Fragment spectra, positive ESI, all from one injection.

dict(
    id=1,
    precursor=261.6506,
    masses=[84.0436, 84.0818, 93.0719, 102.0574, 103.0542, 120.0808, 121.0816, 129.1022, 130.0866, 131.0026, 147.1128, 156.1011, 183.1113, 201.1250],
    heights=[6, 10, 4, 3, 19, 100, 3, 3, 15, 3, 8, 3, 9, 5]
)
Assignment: No annotation. Retention time: 1.8 min.

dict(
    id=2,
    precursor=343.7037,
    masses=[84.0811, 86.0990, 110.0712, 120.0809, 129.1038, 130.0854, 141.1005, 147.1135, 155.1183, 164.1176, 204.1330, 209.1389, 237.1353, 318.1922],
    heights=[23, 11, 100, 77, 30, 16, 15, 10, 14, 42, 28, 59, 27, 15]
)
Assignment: By mass alone: 110.0712 C5H8N3+, 84.0811 C5H10N+. Retention time: 2.2 min.

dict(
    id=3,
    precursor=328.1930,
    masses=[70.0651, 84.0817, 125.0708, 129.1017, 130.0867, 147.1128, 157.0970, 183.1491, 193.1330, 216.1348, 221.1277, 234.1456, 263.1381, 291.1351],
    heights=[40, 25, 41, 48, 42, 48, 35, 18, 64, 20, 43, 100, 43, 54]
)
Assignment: By mass alone: 130.0867 C6H12NO2+, 125.0708 C6H9N2O+, 70.0651 C4H8N+. Retention time: 1.2 min.

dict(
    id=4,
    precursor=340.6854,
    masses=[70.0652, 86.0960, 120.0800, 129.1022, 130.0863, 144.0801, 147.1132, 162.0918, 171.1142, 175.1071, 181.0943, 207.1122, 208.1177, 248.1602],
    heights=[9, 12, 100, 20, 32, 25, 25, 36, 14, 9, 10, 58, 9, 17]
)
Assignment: By mass alone: 130.0863 C6H12NO2+, 86.0960 C5H12N+, 70.0652 C4H8N+. Retention time: 1.7 min.

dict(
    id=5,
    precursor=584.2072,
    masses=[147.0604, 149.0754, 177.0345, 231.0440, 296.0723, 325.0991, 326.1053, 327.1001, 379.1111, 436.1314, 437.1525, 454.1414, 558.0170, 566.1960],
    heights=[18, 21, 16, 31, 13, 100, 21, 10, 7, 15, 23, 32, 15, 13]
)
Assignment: Best ion formula, uncertain: C21H38N5O10S2+. Retention time: 1.7 min.
Peak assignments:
566.1960 C21H36N5O9S2+
454.1414 C15H28N5O7S2+
327.1001 C14H19N2O5S+
177.0345 C8H7N3S+•

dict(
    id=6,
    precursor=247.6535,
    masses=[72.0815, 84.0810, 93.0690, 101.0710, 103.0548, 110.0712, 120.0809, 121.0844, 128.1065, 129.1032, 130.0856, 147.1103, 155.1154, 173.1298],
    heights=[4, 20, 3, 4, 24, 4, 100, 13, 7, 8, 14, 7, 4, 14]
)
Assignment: Unknown. Retention time: 1.6 min.

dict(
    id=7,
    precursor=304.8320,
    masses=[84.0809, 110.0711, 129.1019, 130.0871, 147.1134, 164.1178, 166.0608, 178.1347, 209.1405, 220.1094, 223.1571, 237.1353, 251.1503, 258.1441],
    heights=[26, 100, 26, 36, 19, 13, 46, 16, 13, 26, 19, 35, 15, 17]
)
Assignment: By mass alone: 84.0809 C5H10N+. Retention time: 1.5 min.

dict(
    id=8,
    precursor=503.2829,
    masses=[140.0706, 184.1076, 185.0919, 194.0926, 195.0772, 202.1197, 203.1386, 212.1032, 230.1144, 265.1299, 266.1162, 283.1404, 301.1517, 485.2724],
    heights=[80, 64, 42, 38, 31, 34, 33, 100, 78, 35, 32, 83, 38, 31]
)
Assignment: Ion C21H39N6O8+, likely [M+H]+ of C21H38N6O8; structure open. Retention time: 1.3 min.
Possible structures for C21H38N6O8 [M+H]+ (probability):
CC(C)CC(NC(=O)C(C)NC(=O)C(NC(=O)C(N)CCC(N)=O)C(C)O)C(=O)NC(C)C(=O)O (in silico) 0.13
other 0.87
Peak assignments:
485.2724 C21H37N6O7+
283.1404 C12H19N4O4+
266.1162 C15H14N4O+•
265.1299 C12H17N4O3+
230.1144 C9H16N3O4+
212.1032 C9H14N3O3+
203.1386 C9H19N2O3+
195.0772 C9H11N2O3+
194.0926 C9H12N3O2+
185.0919 C8H13N2O3+
184.1076 C8H14N3O2+
140.0706 C7H10NO2+

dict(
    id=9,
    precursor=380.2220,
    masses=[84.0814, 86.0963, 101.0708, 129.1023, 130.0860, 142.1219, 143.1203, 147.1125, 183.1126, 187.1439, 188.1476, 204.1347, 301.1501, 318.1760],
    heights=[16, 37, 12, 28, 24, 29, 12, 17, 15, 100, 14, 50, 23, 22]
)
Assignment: By mass alone: 147.1125 C6H15N2O2+, 130.0860 C6H12NO2+, 101.0708 C4H9N2O+, 86.0963 C5H12N+, 84.0814 C5H10N+. Tentative formulas, best first: C16H34N3O5S+ (score 0.28, explains 58%). Retention time: 1.5 min.

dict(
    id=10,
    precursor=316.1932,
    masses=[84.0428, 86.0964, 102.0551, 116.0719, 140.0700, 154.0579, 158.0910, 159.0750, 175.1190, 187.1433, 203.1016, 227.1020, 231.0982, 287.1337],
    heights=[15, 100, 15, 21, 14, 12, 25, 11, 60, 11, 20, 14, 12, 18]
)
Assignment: By mass alone: 102.0551 C4H8NO2+, 86.0964 C5H12N+. Retention time: 1.3 min.

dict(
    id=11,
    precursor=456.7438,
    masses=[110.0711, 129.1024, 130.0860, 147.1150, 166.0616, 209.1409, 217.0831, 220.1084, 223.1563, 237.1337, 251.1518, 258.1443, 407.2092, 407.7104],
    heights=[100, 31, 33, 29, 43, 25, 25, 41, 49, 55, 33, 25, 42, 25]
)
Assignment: By mass alone: 130.0860 C6H12NO2+, 110.0711 C5H8N3+. Retention time: 1.5 min.

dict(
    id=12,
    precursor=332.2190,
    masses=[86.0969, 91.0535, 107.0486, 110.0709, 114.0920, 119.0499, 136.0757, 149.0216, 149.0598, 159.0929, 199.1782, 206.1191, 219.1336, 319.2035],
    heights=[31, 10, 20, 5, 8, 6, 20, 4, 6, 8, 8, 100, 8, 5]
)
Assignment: Composition C15H30N3O5+; not identified further. This scan alone may not settle the call. Retention time: 1.6 min.

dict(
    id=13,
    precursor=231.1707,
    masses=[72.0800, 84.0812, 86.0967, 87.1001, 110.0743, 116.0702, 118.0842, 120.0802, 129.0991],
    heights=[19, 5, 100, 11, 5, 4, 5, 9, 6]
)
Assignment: [M+H]+ of C11H22N2O3; a weak lead is H-Ile-Val-OH, CCC(C)C(N)C(=O)NC(C(=O)O)C(C)C or something close to it. Likely class: Carboxylic acids and derivatives. Retention time: 1.0 min.
Possible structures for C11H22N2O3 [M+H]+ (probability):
H-Ile-Val-OH, CCC(C)C(N)C(=O)NC(C(=O)O)C(C)C 0.50
Leucylvaline, CC(C)CC(N)C(=O)NC(C(=O)O)C(C)C 0.06
other 0.44
Peak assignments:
116.0702 C5H10NO2+
86.0967 C5H12N+
84.0812 C5H10N+
72.0800 C4H10N+

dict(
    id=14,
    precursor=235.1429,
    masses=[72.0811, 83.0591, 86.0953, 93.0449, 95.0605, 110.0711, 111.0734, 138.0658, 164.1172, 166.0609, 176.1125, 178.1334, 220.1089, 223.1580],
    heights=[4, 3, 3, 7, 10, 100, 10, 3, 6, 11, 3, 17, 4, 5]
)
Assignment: By mass alone: 95.0605 C5H7N2+, 93.0449 C5H5N2+. Retention time: 1.1 min.

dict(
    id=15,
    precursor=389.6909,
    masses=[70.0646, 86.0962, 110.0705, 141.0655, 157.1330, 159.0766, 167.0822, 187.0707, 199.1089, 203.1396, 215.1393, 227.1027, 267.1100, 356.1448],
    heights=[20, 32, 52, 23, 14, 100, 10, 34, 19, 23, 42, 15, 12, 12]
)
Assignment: By mass alone: 159.0766 C6H11N2O3+, 141.0655 C6H9N2O2+, 86.0962 C5H12N+, 70.0646 C4H8N+. Retention time: 0.9 min.

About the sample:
Species: Mus musculus
Acquired on: impact
Study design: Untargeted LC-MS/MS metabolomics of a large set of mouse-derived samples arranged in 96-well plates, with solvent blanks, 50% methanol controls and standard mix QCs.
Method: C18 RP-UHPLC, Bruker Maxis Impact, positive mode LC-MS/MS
